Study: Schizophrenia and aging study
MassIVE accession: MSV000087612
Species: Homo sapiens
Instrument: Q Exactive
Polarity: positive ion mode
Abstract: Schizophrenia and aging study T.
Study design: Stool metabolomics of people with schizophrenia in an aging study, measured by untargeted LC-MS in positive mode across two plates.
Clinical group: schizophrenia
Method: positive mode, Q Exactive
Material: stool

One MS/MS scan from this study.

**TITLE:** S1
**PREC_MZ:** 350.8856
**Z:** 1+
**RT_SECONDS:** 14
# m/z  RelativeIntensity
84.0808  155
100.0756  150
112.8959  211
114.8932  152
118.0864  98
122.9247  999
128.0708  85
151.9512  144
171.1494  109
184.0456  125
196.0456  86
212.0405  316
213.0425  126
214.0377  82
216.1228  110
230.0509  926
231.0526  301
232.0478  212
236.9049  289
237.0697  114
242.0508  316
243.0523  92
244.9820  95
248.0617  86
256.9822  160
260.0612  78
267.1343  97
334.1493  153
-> Likely inorganic or metal-containing ion. This scan alone may not settle the call.
